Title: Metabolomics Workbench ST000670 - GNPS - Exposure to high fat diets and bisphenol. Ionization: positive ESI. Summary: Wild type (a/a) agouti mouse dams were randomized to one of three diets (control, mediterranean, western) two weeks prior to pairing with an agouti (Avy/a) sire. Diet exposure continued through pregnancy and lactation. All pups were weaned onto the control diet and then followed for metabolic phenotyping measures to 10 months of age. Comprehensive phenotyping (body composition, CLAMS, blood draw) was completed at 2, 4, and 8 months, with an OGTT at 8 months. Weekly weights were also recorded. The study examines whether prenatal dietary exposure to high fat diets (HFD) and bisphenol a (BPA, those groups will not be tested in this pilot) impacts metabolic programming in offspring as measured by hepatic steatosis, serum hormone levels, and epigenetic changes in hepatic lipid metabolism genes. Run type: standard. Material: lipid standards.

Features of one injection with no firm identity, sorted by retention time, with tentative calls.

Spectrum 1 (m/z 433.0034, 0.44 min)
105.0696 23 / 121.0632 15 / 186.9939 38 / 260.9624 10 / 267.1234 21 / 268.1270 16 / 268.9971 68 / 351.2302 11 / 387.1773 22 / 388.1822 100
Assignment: Likely salt cluster ion: C10H15O10Na6+. A better scan would help confirm this.

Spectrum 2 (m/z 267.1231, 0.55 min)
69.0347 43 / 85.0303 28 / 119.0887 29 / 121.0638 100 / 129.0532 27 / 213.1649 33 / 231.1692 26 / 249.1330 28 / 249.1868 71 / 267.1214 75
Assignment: Unassigned.

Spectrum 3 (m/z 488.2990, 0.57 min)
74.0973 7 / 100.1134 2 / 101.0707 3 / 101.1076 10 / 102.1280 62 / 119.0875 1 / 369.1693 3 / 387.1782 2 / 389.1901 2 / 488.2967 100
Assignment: By mass alone: 102.1280 C6H16N+, 101.1076 C5H13N2+, 74.0973 C4H12N+.

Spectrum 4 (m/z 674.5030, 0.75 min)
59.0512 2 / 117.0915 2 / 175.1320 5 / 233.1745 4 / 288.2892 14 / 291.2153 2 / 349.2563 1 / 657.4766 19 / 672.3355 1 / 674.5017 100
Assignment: Best ion formula, uncertain: C33H72NO12+. A better scan would help confirm this.
Annotated peaks: 674.5017: precursor; 657.4766: C33H69O12+ (NH3 lost); 349.2563: C18H37O6+; 291.2153: C15H31O5+; 288.2892: C17H38NO2+; 233.1745: C12H25O4+; 175.1320: C9H19O3+; 117.0915: C6H13O2+

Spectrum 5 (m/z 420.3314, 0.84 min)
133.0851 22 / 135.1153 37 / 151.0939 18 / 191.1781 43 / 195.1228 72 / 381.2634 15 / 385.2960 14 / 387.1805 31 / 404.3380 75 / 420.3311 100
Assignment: Tentative formulas, best first: C22H46NO6+, score 0.48. Neutral losses: H2O + NH3 to 385.2960.

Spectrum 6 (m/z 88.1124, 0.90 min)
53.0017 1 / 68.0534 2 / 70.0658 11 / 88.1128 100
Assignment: Ion formula C5H14N+; adduct and structure open.

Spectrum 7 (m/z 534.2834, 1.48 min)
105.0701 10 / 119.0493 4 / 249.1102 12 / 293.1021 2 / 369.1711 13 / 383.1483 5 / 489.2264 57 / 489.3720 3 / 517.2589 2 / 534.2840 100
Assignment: Tentative formulas, best first: C24H44N3O8S+, score 0.50; C32H40NO6+, score 0.31; C27H45NNaO6S+, score 0.10. Neutral losses: C2H7N to 489.2264. By mass alone: 105.0701 C8H9+.

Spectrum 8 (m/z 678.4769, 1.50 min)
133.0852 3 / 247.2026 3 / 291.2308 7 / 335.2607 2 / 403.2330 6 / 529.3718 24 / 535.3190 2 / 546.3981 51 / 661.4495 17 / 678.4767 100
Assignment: Best ion formula, uncertain: C35H68NO11+.
Annotated peaks: 678.4767: precursor; 661.4495: C35H65O11+ (NH3 lost); 546.3981: C29H56NO8+ (C6H12O3 lost); 529.3718: C29H53O8+ (C6H15NO3 lost); 403.2330: C20H35O8+; 291.2308: C19H31O2+; 133.0852: C6H13O3+

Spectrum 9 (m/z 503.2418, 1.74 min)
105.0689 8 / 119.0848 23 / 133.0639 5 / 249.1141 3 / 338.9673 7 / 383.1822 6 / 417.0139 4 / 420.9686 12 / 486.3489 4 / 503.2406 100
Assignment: By mass alone: 119.0848 C9H11+, 105.0689 C8H9+.

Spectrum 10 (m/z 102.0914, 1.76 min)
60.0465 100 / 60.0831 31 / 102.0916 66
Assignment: Best ion formula, uncertain: C5H12NO+.

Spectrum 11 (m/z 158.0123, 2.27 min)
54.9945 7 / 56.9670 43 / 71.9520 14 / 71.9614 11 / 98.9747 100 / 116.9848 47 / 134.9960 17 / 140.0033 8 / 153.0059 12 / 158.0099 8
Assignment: Likely inorganic or metal-containing ion.

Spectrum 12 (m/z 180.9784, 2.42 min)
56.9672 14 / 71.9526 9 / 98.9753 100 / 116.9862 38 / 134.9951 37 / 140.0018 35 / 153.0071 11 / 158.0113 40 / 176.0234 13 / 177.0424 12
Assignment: Likely calcium adduct ion: CaC4H6O4Na+.

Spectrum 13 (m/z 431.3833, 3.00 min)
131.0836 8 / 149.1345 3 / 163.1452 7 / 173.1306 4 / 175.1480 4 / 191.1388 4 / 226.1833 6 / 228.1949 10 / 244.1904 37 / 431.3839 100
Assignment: Tentative formulas, best first: C24H51N2O4+, score 0.12.

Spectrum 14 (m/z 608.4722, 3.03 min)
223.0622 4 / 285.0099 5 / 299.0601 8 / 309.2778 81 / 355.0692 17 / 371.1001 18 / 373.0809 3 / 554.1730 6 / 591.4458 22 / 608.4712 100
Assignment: C32H66NO9+; most likely C32H62O9 as [M+NH4]+. No structure assigned. Class: Fatty Acyls. A better scan would help confirm this.
Annotated peaks: 608.4712: precursor; 591.4458: C32H63O9+ (NH3 lost); 309.2778: C20H37O2+
Possible structures for C32H62O9 [M+NH4]+ (probability): CCCCCCCCC=CCCCCCCCC(=O)OCCOCCOCCOCCOCCOCCOCCO (in silico) 0.15; not listed 0.85

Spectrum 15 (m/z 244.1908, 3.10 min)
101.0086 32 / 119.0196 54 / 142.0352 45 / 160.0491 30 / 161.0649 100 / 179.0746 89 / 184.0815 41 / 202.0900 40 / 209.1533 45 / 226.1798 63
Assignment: Neutral losses: H2O to 226.1798, H2O + NH3 to 209.1533.

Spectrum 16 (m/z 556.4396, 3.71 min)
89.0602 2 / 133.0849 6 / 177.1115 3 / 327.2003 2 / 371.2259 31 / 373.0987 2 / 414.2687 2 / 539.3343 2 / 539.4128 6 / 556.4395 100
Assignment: [M+NH4]+ of C28H58O9; a weak lead is Octaethylene glycol monododecyl ether, CCCCCCCCCCCCOCCOCCOCCOCCOCCOCCOCCOCCO or something close to it. Class: Organooxygen compounds.
Annotated peaks: 556.4395: precursor; 539.4128: C28H59O9+ (NH3 lost); 414.2687: C18H40NO9+ (C10H22 lost); 371.2259: C16H35O9+ (C12H27N lost); 327.2003: C14H31O8+; 177.1115: C8H17O4+; 133.0849: C6H13O3+; 89.0602: C4H9O2+
Possible structures for C28H58O9 [M+NH4]+ (probability): Octaethylene glycol monododecyl ether, CCCCCCCCCCCCOCCOCCOCCOCCOCCOCCOCCOCCO 0.41; not listed 0.59

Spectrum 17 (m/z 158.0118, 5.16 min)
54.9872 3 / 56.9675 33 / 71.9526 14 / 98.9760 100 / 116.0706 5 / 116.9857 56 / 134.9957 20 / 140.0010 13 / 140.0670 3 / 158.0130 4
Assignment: Likely inorganic or metal-containing ion.

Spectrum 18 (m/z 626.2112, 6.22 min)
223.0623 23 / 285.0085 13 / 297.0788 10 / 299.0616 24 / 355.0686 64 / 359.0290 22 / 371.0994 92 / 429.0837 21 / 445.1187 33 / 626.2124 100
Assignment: Likely siloxane background ion.

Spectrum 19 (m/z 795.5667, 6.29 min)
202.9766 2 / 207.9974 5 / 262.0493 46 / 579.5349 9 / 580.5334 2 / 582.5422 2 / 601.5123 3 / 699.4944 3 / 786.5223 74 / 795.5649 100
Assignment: Best ion formula, uncertain: C44H80N2O8P+. A better scan would help confirm this.

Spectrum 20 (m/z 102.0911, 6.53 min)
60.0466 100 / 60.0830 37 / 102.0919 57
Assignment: Best ion formula, uncertain: C5H12NO+.

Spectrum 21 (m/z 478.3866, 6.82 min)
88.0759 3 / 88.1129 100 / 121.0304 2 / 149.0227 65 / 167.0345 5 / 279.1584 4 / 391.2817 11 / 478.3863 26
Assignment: Best ion formula, uncertain: C29H52NO4+.
Annotated peaks: 478.3863: precursor; 391.2817: C24H39O4+ (C5H13N lost); 279.1584: C16H23O4+ (C13H29N lost); 167.0345: C8H7O4+; 149.0227: C8H5O3+; 88.1129: C5H14N+

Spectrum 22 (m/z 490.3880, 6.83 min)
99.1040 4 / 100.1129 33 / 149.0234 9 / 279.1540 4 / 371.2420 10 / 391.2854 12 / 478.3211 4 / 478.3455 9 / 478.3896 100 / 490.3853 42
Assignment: Tentative formulas, best first: C30H52NO4+, score 0.70. The first would be C30H51NO4 as [M+H]+. If C30H52NO4+: main product ions: 391.2854 C24H39O4+, 149.0234 C8H5O3+, 100.1129 C6H14N+.

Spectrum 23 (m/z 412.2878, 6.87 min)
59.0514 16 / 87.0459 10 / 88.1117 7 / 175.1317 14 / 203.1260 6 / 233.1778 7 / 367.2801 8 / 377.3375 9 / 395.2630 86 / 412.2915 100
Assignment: Tentative formulas, best first: C23H42NO3S+, score 0.44. Neutral losses: NH3 to 395.2630. By mass alone: 88.1117 C5H14N+.

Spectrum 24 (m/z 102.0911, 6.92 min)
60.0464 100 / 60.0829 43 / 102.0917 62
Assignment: Best ion formula, uncertain: C5H12NO+.

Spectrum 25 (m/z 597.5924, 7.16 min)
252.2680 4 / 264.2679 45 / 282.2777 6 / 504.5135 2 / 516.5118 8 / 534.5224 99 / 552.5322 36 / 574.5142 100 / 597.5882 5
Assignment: Best ion formula, uncertain: C37H77N2O3+.
Annotated peaks: 597.5882: precursor; 552.5322: C35H70NO3+ (C2H7N lost); 534.5224: C35H68NO2+ (C2H9NO lost); 516.5118: C35H66NO+ (C2H11NO2 lost); 282.2777: C18H36NO+; 264.2679: C18H34N+

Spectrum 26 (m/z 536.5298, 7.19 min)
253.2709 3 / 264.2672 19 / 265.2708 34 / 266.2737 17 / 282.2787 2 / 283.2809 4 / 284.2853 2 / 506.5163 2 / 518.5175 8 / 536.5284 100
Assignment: Best ion formula, uncertain: C35H68NO2+. The selected precursor is its M+2 isotope peak.

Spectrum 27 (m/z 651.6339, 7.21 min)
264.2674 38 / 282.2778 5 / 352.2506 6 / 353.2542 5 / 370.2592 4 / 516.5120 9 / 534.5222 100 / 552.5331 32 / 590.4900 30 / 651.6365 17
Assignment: Likely the lipid Cer 41:2;O2 (C41H79NO3, [M+NH4]+).
Annotated peaks: 651.6365: precursor; 552.5331: C35H70NO3+ (C6H13N lost); 534.5222: C35H68NO2+ (C6H15NO lost); 282.2778: C18H36NO+; 264.2674: C18H34N+

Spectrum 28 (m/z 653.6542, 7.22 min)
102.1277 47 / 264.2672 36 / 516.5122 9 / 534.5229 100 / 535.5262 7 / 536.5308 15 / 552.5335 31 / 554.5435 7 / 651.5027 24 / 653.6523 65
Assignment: Tentative formulas, best first: C41H85N2O3+, score 0.10. By mass alone: 102.1277 C6H16N+.

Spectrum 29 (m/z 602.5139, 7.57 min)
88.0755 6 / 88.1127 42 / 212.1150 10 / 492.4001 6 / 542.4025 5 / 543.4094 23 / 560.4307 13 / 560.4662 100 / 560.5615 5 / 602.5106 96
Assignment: Tentative formulas, best first: C38H68NO4+, score 0.23. Neutral losses: C3H6 to 560.4662. By mass alone: 88.1127 C5H14N+, 88.0755 C4H10NO+.

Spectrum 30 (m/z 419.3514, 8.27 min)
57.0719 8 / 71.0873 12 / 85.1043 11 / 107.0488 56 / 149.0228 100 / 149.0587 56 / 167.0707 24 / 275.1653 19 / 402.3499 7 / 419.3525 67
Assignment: Best ion formula, uncertain: C27H47O3+. A better scan would help confirm this.

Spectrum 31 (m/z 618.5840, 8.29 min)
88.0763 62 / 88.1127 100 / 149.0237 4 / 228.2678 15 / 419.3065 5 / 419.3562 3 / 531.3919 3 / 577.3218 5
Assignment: Tentative formulas, best first: C40H76NO3+, score 0.43. By mass alone: 88.1127 C5H14N+, 88.0763 C4H10NO+.

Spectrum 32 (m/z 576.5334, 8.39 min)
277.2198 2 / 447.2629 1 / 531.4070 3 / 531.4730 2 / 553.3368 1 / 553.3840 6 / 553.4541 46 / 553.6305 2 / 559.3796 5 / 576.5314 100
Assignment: Best ion formula, uncertain: C37H70NO3+. A better scan would help confirm this.

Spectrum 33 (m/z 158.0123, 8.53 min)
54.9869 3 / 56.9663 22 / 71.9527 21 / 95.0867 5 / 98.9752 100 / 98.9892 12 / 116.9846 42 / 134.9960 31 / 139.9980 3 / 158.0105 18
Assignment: Likely inorganic or metal-containing ion.

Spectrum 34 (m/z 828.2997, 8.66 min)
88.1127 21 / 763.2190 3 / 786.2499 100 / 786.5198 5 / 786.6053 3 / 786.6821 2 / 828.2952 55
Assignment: Neutral losses: C3H6 to 786.2499. By mass alone: 88.1127 C5H14N+.
